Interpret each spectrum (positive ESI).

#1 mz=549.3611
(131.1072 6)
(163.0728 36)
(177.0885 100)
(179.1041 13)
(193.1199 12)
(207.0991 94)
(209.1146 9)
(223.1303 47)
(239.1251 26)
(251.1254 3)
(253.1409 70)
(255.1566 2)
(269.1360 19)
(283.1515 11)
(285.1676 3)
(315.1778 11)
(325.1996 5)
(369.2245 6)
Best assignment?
Low-mass fragments fit 131.1072 C7H15O2+. Tentative formulas, best first: C26H54NaO10+ (94% of fragment height). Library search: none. Retention time: 453 s.

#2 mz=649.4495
(59.0501 3)
(131.1069 6) <C7H15O2+>
(177.0885 100)
(179.1038 1)
(193.1199 38)
(207.0992 55)
(223.1304 95)
(251.1254 3)
(253.1410 54)
(267.1567 2)
(269.1722 8) <C13H26NaO4+>
(283.1506 3)
(297.1680 2)
(299.1842 7)
(339.2141 2)
(369.2242 7)
(499.3272 1)
What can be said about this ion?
Best ion formula, uncertain: C32H66NaO11+. Another ion of the same compound would help confirm this. Retention time: 454 s.

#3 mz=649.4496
(59.0500 4) <C3H7O+>
(89.0604 1)
(131.1064 5) <C7H15O2+>
(177.0885 100)
(179.1048 1)
(193.1198 38)
(207.0991 59)
(223.1304 100)
(251.1259 3)
(253.1408 57)
(267.1568 3)
(269.1725 6) <C13H26NaO4+>
(283.1511 2)
(297.1667 3)
(299.1829 6) <C14H28NaO5+>
(339.2147 2)
(369.2246 6)
(499.3310 2)
What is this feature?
Best ion formula, uncertain: C32H66NaO11+. Another ion of the same compound would help confirm this. Retention time: 455 s.

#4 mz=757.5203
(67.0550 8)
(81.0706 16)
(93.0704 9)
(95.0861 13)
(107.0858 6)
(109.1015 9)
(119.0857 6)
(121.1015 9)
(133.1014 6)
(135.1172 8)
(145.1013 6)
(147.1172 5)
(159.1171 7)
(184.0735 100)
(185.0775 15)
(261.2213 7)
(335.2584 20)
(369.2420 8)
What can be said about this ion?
Low-mass fragments fit 159.1171 C12H15+, 147.1172 C11H15+, 145.1013 C11H13+, 135.1172 C10H15+, 133.1014 C10H13+, 121.1015 C9H13+, 119.0857 C9H11+, 109.1015 C8H13+, 107.0858 C8H11+, 95.0861 C7H11+, 93.0704 C7H9+, 81.0706 C6H9+, 67.0550 C5H7+. Formula: undetermined. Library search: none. Retention time: 455 s.

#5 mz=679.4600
(59.0500 3)
(131.1069 4)
(165.0891 1)
(177.0885 91)
(179.1043 1)
(193.1199 32)
(207.0991 51)
(223.1303 100)
(251.1262 2)
(253.1408 66)
(269.1719 11) <C13H26NaO4+>
(283.1520 7)
(293.1697 1)
(297.1678 2)
(299.1828 15) <C14H28NaO5+>
(317.1936 1)
(339.2138 7)
(369.2243 7)
Which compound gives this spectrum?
[M+Na]+ of C33H68O12, probably PPG (11), CC(O)COC(C)COC(C)COC(C)COC(C)COC(C)COC(C)COC(C)COC(C)COC(C)COC(C)CO. Another ion of the same compound would help confirm this. Retention time: 456 s.

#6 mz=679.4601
(59.0499 3)
(131.1070 4) <C7H15O2+>
(177.0885 90)
(193.1199 34)
(207.0991 51)
(223.1304 100)
(239.1611 1)
(251.1260 2)
(253.1410 73)
(269.1721 11) <C13H26NaO4+>
(283.1509 6)
(297.1678 2)
(299.1835 13) <C14H28NaO5+>
(309.2031 1)
(317.1933 1)
(339.2136 6)
(369.2255 5)
(433.2799 1)
Annotation?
[M+Na]+ of C33H68O12, probably PPG (11), CC(O)COC(C)COC(C)COC(C)COC(C)COC(C)COC(C)COC(C)COC(C)COC(C)COC(C)CO. Another ion of the same compound would help confirm this. Retention time: 457 s.

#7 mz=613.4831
(67.0550 69) <C5H7+>
(81.0706 97) <C6H9+>
(95.0861 99) <C7H11+>
(109.1016 81) <C8H13+>
(121.1016 53) <C9H13+>
(123.1172 53) <C9H15+>
(133.1014 48) <C10H13+>
(135.1167 53) <C10H15+>
(147.1172 48) <C11H15+>
(260.2088 50)
(261.2209 57) <C18H29O+>
(262.2248 64)
(335.2564 60)
(336.2617 98)
(337.2666 72)
(338.2787 53)
(523.4435 53)
(597.4792 100)
What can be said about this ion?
Ion formula C39H65O5+; adduct and structure open. Retention time: 457 s.

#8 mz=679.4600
(59.0501 3)
(131.1067 4)
(177.0885 95)
(193.1200 34)
(207.0992 51)
(223.1304 100)
(239.1613 2)
(251.1255 3)
(253.1409 67)
(267.1572 2)
(269.1722 9) <C13H26NaO4+>
(283.1510 6)
(293.1731 1)
(297.1672 3)
(299.1829 15) <C14H28NaO5+>
(339.2139 4)
(369.2250 5)
(455.2943 1)
Identity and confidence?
[M+Na]+ of C33H68O12; best candidate, uncertain: PPG (11), CC(O)COC(C)COC(C)COC(C)COC(C)COC(C)COC(C)COC(C)COC(C)COC(C)COC(C)CO. Another ion of the same compound would help confirm this. Retention time: 459 s.

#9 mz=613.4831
(67.0550 60) <C5H7+>
(81.0705 87) <C6H9+>
(82.0737 37)
(95.0861 87) <C7H11+>
(107.0859 39) <C8H11+>
(109.1017 83) <C8H13+>
(121.1016 67) <C9H13+>
(133.1015 37) <C10H13+>
(135.1173 41) <C10H15+>
(260.2096 38)
(261.2213 58) <C18H29O+>
(262.2251 49)
(335.2554 55)
(336.2616 73)
(337.2676 67)
(338.2769 41)
(523.4424 43)
(597.4785 100)
Annotation?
Ion formula C39H65O5+; adduct and structure open. Retention time: 461 s.

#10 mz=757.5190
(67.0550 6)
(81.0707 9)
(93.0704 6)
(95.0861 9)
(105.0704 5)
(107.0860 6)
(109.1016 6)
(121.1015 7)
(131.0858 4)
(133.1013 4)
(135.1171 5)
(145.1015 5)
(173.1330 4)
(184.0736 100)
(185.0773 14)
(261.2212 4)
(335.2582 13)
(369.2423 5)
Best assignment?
Low-mass fragments fit 121.1015 C9H13+, 109.1016 C8H13+, 107.0860 C8H11+, 95.0861 C7H11+, 93.0704 C7H9+, 81.0707 C6H9+, 67.0550 C5H7+. Formula: undetermined. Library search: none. Retention time: 461 s.

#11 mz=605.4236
(131.1070 2)
(177.0884 100)
(193.1196 27)
(207.0990 66)
(223.1303 81)
(251.1249 2)
(253.1408 66)
(265.1771 2)
(269.1721 9) <C13H26NaO4+>
(283.1513 10)
(295.1878 21)
(297.1669 2)
(299.1830 9) <C14H28NaO5+>
(325.1984 14)
(341.2294 3)
(369.2238 4)
(371.2403 29) <C18H36NaO6+>
(411.2727 3)
What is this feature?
[M+Na]+ of C30H62O10; probably Polidocanol, CCCCCCCCCCCCOCCOCCOCCOCCOCCOCCOCCOCCOCCO or a near isomer. Another ion of the same compound would help confirm this. Retention time: 461 s.

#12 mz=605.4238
(131.1073 2)
(177.0885 100)
(193.1198 29)
(207.0990 65)
(223.1303 79)
(253.1408 65)
(265.1773 3)
(269.1720 7) <C13H26NaO4+>
(283.1517 7)
(295.1879 23)
(297.1674 2)
(299.1826 9) <C14H28NaO5+>
(325.1987 17)
(339.2152 2)
(341.2300 4)
(369.2249 6)
(371.2403 19) <C18H36NaO6+>
(411.2717 3)
Which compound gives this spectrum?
[M+Na]+ of C30H62O10; a weak lead is Polidocanol, CCCCCCCCCCCCOCCOCCOCCOCCOCCOCCOCCOCCOCCO or something close to it. Another ion of the same compound would help confirm this. Retention time: 464 s.

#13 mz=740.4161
(56.0503 11) <C3H6N+>
(57.0343 3)
(98.0607 8) <C5H8NO+>
(131.1067 4) <C7H15O2+>
(133.0649 3)
(135.0807 85) <C9H11O+>
(161.0962 7) <C11H13O+>
(173.0963 19) <C12H13O+>
(175.1118 3)
(191.1071 7) <C12H15O2+>
(232.1334 18) <C14H18NO2+>
(265.1801 30) <C16H25O3+>
(325.1800 25) <C21H25O3+>
(419.2220 9) <C27H31O4+>
(457.2376 4) <C30H33O4+>
(516.2748 17) <C32H38NO5+>
(599.5012 7)
(740.4158 100) <C45H58NO8+ precursor>
Annotation?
Best ion formula, uncertain: C45H58NO8+. Retention time: 464 s.

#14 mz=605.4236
(177.0885 100)
(193.1199 29)
(207.0991 64)
(223.1303 72)
(251.1253 2)
(253.1409 55)
(265.1768 3)
(269.1720 6) <C13H26NaO4+>
(283.1519 6)
(295.1882 25)
(297.1665 2)
(299.1828 6) <C14H28NaO5+>
(325.1987 18)
(339.2149 2)
(341.2286 3)
(369.2251 6)
(371.2401 14) <C18H36NaO6+>
(411.2742 4)
Best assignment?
[M+Na]+ of C30H62O10; probably Polidocanol, CCCCCCCCCCCCOCCOCCOCCOCCOCCOCCOCCOCCOCCO or a near isomer. Another ion of the same compound would help confirm this. Retention time: 465 s.

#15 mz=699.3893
(57.0344 3)
(105.0704 4) <C8H9+>
(107.0496 10) <C7H7O+>
(121.0650 3)
(133.0650 55) <C9H9O+>
(135.0806 100) <C9H11O+>
(147.0805 7) <C10H11O+>
(151.0757 3)
(173.0963 23) <C12H13O+>
(175.1118 4)
(191.1067 9) <C12H15O2+>
(209.1175 7) <C12H17O3+>
(265.1797 2)
(285.1484 4)
(325.1800 44) <C21H25O3+>
(327.1955 4) <C21H27O3+>
(419.2205 3)
(457.2374 13) <C30H33O4+>
Identity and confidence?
[M+H]+ of C43H54O8; a weak lead is CCCCOCC(O)COc1ccc(C(C)(C)c2ccc(OCC(O)COc3ccc(C(C)(C)c4ccc(OCC5CO5)cc4)cc3)cc2)cc1 or something close to it. Retention time: 465 s.
Chance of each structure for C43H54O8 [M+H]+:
- 0.40 CCCCOCC(O)COc1ccc(C(C)(C)c2ccc(OCC(O)COc3ccc(C(C)(C)c4ccc(OCC5CO5)cc4)cc3)cc2)cc1
- 0.12 CC(C)COCC(O)COc1ccc(C(C)(C)c2ccc(OCC(O)COc3ccc(C(C)(C)c4ccc(OCC5CO5)cc4)cc3)cc2)cc1
- 0.48 something else

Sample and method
Organism or sample type: Lolium multiflorum
Mass spectrometer: Orbitrap Fusion
Sample: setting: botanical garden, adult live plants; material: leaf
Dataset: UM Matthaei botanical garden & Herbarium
